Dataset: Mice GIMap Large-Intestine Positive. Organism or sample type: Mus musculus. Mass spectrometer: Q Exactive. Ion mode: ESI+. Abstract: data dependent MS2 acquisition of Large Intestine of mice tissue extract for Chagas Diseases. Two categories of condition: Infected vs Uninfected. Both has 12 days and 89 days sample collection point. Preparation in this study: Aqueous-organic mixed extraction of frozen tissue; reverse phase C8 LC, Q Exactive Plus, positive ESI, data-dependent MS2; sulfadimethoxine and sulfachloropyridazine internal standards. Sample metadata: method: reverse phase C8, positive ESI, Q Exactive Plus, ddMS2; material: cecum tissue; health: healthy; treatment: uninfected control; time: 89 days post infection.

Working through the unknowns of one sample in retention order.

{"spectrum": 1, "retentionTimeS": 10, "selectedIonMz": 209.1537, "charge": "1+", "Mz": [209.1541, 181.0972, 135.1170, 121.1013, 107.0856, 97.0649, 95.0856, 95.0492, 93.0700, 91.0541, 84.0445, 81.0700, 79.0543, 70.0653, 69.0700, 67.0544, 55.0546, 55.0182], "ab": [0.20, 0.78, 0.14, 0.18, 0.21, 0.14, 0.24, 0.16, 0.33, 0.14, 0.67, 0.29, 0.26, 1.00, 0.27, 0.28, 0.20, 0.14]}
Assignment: By mass alone: 93.0700 C7H9+, 81.0700 C6H9+, 67.0544 C5H7+.

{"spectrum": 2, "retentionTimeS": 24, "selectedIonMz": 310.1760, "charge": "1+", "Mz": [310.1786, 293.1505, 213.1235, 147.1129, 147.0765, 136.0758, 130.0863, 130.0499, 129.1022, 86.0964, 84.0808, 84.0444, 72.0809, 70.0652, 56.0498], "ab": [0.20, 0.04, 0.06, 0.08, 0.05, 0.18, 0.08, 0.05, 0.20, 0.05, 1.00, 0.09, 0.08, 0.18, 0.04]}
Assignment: [M+H]+ of C15H23N3O4; a weak lead is H-Lys-Tyr-OH, NCCCCC(N)C(=O)NC(Cc1ccc(O)cc1)C(=O)O or something close to it. Class: Carboxylic acids and derivatives. (p = 0.52).
Ranked candidates for C15H23N3O4 [M+H]+: H-Lys-Tyr-OH, NCCCCC(N)C(=O)NC(Cc1ccc(O)cc1)C(=O)O, p=0.39; tyrosyllysine, NCCCCC(NC(=O)C(N)Cc1ccc(O)cc1)C(=O)O, p=0.16; none of these, p=0.45

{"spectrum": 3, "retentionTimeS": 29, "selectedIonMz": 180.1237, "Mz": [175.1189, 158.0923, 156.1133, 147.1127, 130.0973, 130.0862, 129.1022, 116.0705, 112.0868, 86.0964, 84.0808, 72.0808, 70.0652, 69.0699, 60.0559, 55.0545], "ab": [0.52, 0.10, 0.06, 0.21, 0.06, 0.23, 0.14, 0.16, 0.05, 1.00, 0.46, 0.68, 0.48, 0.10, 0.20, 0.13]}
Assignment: By mass alone: 129.1022 C6H13N2O+, 86.0964 C5H12N+, 72.0808 C4H10N+.

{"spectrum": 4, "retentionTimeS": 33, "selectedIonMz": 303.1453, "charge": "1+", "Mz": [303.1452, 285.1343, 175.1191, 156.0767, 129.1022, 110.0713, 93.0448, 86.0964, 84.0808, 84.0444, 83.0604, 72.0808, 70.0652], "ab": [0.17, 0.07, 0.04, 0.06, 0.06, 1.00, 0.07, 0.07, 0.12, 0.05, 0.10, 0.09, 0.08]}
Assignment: [M+H]+ of C15H18N4O3; a weak lead is Histidinyl-Phenylalanine, NC(Cc1cnc[nH]1)C(=O)NC(Cc1ccccc1)C(=O)O or something close to it. (p = 0.52).
Ranked candidates for C15H18N4O3 [M+H]+: Histidinyl-Phenylalanine, NC(Cc1cnc[nH]1)C(=O)NC(Cc1ccccc1)C(=O)O, p=0.34; Phe-his, NC(Cc1ccccc1)C(=O)NC(Cc1cnc[nH]1)C(=O)O, p=0.05; none of these, p=0.61

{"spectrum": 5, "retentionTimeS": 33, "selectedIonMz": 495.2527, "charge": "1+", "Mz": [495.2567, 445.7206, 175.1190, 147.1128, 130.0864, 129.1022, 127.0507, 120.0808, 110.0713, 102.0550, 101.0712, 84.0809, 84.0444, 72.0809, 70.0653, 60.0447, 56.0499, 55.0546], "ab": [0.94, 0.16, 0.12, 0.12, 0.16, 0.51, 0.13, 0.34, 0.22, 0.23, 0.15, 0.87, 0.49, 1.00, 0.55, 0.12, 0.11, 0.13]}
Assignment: By mass alone: 84.0809 C5H10N+, 72.0809 C4H10N+, 70.0653 C4H8N+.

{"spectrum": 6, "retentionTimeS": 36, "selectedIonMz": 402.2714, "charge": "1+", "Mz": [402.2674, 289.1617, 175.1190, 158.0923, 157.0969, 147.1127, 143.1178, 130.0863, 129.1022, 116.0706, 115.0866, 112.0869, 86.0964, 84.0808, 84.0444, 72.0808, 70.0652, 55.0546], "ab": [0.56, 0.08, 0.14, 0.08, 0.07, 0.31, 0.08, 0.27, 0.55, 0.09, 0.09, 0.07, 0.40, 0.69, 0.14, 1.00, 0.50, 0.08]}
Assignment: By mass alone: 129.1022 C6H13N2O+, 84.0808 C5H10N+, 72.0808 C4H10N+. Candidate ion formulas, none certain: C18H36N5O5+ 0.24. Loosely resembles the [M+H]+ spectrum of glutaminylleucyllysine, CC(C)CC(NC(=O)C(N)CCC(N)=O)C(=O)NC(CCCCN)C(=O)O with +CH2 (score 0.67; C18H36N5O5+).

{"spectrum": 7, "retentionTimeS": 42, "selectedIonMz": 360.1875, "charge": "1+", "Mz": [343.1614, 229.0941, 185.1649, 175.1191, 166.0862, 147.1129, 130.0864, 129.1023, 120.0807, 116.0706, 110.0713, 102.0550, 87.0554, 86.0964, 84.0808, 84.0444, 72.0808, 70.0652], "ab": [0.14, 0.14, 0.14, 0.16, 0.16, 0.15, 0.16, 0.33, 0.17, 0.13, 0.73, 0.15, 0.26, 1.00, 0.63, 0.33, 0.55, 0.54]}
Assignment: Mass differences fit NH3 to 343.1614. [M+H]+ of C14H25N5O6; a weak lead is Asn-Asn-Ile, CCC(C)C(NC(=O)C(CC(N)=O)NC(=O)C(N)CC(N)=O)C(=O)O or something close to it. A better scan would help confirm this. (p = 0.51).
Ranked candidates for C14H25N5O6 [M+H]+: Asn-Asn-Ile, CCC(C)C(NC(=O)C(CC(N)=O)NC(=O)C(N)CC(N)=O)C(=O)O, p=0.27; Asn-Asn-Leu, CC(C)CC(NC(=O)C(CC(N)=O)NC(=O)C(N)CC(N)=O)C(=O)O, p=0.06; none of these, p=0.67

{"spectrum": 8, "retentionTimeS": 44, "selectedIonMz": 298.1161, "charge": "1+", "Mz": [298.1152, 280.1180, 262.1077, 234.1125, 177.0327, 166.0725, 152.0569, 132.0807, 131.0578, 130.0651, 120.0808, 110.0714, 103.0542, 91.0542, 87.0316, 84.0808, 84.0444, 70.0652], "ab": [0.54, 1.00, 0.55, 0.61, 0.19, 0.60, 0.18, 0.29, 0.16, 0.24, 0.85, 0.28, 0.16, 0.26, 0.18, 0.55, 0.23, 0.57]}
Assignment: Best ion formula, uncertain: C11H21KN3O4+. Another ion of the same compound would help confirm this. (p = 0.53)

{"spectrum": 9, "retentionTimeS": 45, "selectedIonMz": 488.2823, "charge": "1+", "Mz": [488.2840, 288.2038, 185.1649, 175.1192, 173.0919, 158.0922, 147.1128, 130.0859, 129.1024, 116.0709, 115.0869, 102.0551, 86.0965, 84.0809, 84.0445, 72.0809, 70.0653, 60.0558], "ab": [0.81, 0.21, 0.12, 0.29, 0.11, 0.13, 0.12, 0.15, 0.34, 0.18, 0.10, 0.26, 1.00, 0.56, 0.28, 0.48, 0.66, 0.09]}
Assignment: By mass alone: 86.0965 C5H12N+, 84.0809 C5H10N+, 70.0653 C4H8N+.

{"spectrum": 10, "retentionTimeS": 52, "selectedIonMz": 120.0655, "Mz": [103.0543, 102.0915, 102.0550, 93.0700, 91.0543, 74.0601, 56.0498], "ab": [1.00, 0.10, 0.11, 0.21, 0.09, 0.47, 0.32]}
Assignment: Mass differences fit H2O to 102.0550, CH2O2 to 74.0601, CH2O2 + H2O to 56.0498. C4H10NO3+; most likely C4H9NO3 as [M+H]+. No structure assigned.

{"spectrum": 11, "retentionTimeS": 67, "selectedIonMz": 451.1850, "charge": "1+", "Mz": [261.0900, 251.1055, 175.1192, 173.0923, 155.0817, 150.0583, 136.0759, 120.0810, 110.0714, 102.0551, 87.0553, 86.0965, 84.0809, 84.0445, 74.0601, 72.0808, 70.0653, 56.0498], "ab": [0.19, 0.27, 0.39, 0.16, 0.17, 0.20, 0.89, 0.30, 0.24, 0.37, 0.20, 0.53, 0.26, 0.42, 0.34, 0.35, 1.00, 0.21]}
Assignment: By mass alone: 136.0759 C8H10NO+, 86.0965 C5H12N+, 70.0653 C4H8N+. Candidate ion formulas, none certain: C17H31N4O8S+ 0.22.

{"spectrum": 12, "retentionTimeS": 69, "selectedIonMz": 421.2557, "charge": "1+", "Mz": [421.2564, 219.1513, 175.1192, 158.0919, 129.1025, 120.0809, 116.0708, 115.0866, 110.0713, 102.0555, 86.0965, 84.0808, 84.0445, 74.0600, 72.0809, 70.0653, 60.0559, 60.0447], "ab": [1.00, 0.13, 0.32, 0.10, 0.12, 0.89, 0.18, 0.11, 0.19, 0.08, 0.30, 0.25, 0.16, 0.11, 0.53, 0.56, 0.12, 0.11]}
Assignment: [M+H]+ of C20H32N6O4; a weak lead is Val-Phe-Arg, CC(C)C(N)C(=O)NC(Cc1ccccc1)C(=O)NC(CCCN=C(N)N)C(=O)O or something close to it. (p = 0.65).
Ranked candidates for C20H32N6O4 [M+H]+: Val-Phe-Arg, CC(C)C(N)C(=O)NC(Cc1ccccc1)C(=O)NC(CCCN=C(N)N)C(=O)O, p=0.65; none of these, p=0.35

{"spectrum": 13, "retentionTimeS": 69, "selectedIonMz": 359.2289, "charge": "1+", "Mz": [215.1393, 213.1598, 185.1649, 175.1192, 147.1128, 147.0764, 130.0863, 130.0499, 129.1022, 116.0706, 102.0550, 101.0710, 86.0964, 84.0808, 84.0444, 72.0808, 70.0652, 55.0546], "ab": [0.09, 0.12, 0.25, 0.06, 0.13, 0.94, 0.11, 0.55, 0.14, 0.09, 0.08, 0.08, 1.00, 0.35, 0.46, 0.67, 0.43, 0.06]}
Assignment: [M+H]+ of C16H30N4O5; a weak lead is Leu-Val-Gln, CC(C)CC(N)C(=O)NC(C(=O)NC(CCC(N)=O)C(=O)O)C(C)C or something close to it. (p = 0.51)

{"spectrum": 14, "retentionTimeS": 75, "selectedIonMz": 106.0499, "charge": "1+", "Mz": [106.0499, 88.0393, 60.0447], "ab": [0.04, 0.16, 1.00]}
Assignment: Mass differences fit H2O to 88.0393, CH2O2 to 60.0447. Likely SERINE, NC(CO)C(=O)O (C3H7NO3, [M+H]+). (p = 0.72).
Ranked candidates for C3H7NO3 [M+H]+: SERINE, NC(CO)C(=O)O, p=0.72; none of these, p=0.28

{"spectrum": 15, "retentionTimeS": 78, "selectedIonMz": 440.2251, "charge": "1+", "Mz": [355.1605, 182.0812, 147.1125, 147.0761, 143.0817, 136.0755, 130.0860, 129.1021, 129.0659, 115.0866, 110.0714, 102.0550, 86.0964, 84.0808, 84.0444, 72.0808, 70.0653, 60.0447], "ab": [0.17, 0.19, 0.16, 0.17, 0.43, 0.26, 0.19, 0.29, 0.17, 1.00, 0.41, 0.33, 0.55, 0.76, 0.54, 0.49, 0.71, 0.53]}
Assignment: Best ion formula, uncertain: C18H30N7O6+. Another ion of the same compound would help confirm this. (p = 0.60)
